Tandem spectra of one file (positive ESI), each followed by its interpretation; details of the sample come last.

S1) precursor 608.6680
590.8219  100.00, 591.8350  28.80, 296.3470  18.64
Ion formula probably C41H86NO+. Elutes at 76.2 min.

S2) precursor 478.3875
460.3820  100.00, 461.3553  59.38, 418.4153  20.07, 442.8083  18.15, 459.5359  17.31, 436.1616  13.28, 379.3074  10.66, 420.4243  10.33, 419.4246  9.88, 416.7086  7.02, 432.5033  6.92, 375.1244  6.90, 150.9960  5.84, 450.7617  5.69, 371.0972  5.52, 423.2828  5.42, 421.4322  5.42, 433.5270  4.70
Ion formula probably C29H52NO4+. Elutes at 75.9 min.

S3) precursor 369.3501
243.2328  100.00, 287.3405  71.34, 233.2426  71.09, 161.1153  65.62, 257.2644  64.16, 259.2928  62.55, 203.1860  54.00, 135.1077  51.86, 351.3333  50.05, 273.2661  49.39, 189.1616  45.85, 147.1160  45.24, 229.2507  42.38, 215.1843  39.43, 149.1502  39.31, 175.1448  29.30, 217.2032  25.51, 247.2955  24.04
The ion is C27H45+. A better scan would help confirm this. Much of the strong signal is not assigned to this ion. Elutes at 77.0 min.

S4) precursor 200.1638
116.1067  100.00 = C6H14NO+, 139.1225  54.39, 158.1171  52.39 = C8H16NO2+, 140.1258  21.44, 98.0962  18.35 = C6H12N+, 200.1641  9.63 = C11H22NO2+ precursor, 97.0758  6.91, 140.1062  4.94 = C8H14NO+, 99.0803  3.23
Likely formula C11H21NO2 ([M+H]+, ion C11H22NO2+). Elutes at 76.7 min.

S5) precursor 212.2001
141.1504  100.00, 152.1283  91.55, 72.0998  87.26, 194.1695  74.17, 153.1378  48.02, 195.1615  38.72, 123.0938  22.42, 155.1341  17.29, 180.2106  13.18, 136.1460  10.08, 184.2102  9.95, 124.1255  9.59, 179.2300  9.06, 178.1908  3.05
The ion is C13H26NO+. Much of the strong signal is not assigned to this ion. Elutes at 76.9 min.

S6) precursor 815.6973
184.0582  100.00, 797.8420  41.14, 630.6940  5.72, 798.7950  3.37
Ion formula probably C47H96N2O6P+. Much of the strong signal is not assigned to this ion. Elutes at 77.2 min.

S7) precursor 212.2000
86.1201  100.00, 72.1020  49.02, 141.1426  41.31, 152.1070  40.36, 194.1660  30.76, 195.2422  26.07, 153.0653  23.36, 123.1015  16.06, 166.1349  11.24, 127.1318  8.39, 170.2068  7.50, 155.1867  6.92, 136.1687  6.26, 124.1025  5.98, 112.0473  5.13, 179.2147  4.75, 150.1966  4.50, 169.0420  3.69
Ion formula probably C13H26NO+. Much of the strong signal is not assigned to this ion. Elutes at 75.8 min.

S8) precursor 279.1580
149.0228  100.00 = C8H5O3+
[M+H]+ of C16H22O4; a weak lead is Dibutyl phthalate, CCCCOC(=O)c1ccccc1C(=O)OCCCC or something close to it. Elutes at 77.0 min.
Ranked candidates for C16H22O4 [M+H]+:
- Dibutyl phthalate, CCCCOC(=O)c1ccccc1C(=O)OCCCC (0.52)
- Diisobutyl phthalate, CC(C)COC(=O)c1ccccc1C(=O)OCC(C)C (0.07)
- MEHP, CCCCC(CC)COC(=O)c1ccccc1C(=O)O (0.05)
- none of these (0.36)

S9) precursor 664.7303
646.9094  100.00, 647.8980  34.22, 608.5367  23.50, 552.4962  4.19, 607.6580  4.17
Reads as inorganic or metal-containing ion. A better scan would help confirm this. Elutes at 76.1 min.

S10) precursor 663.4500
551.3276  100.00 = C34H48O4P+, 495.2646  75.88 = C30H40O4P+, 607.3896  48.49 = C38H56O4P+, 663.4534  9.37 = C42H64O4P+ precursor, 439.2029  5.47 = C26H32O4P+, 356.3869  3.64
Likely Tris(2,4-di-tert-butylphenyl)phosphate, CC(C)(C)c1ccc(OP(=O)(Oc2ccc(C(C)(C)C)cc2C(C)(C)C)Oc2ccc(C(C)(C)C)cc2C(C)(C)C)c(C(C)(C)C)c1 or a close isomer (C42H63O4P, [M+H]+). Elutes at 77.2 min.
Ranked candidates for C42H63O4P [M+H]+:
- Tris(2,4-di-tert-butylphenyl)phosphate, CC(C)(C)c1ccc(OP(=O)(Oc2ccc(C(C)(C)C)cc2C(C)(C)C)Oc2ccc(C(C)(C)C)cc2C(C)(C)C)c(C(C)(C)C)c1 (0.49)
- tris(3,5-ditert-butylphenyl) phosphate, CC(C)(C)c1cc(OP(=O)(Oc2cc(C(C)(C)C)cc(C(C)(C)C)c2)Oc2cc(C(C)(C)C)cc(C(C)(C)C)c2)cc(C(C)(C)C)c1 (0.04)
- none of these (0.47)

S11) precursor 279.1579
149.0228  100.00 = C8H5O3+
[M+H]+ of C16H22O4; a weak lead is Dibutyl phthalate, CCCCOC(=O)c1ccccc1C(=O)OCCCC or something close to it. Elutes at 75.9 min.
Ranked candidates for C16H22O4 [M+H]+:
- Dibutyl phthalate, CCCCOC(=O)c1ccccc1C(=O)OCCCC (0.52)
- Diisobutyl phthalate, CC(C)COC(=O)c1ccccc1C(=O)OCC(C)C (0.07)
- MEHP, CCCCC(CC)COC(=O)c1ccccc1C(=O)O (0.05)
- none of these (0.36)

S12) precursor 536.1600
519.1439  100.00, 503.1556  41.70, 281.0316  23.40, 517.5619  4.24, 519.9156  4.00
Reads as siloxane background ion. A better scan would help confirm this. Elutes at 77.2 min.

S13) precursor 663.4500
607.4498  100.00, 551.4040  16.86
The ion is C42H64O4P+. A better scan would help confirm this. Much of the strong signal is not assigned to this ion. Elutes at 76.3 min.

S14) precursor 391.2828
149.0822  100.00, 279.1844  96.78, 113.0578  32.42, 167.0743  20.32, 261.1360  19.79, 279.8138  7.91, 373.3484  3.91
Ion formula probably C24H39O4+. A better scan would help confirm this. Much of the strong signal is not assigned to this ion. Elutes at 76.6 min.

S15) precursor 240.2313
240.2313  100.00 = C15H30NO+ precursor, 100.1118  41.70 = C6H14N+, 181.1693  13.50, 141.1270  3.68 = C9H17O+, 123.1165  2.83 = C9H15+, 164.1429  2.60, 194.1533  1.46
Ion formula probably C15H30NO+. Elutes at 76.4 min.

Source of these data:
Organism: Homo sapiens
Instrument: LTQ Orbitrap Velos
Method: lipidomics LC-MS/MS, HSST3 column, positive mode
Treatment: mock infection (control)
Time: 48 h
Material: primary lung fibroblasts
Study: Primary human fibroblasts Lipidome response to an icMERS coronavirus (GNPS)
Accession: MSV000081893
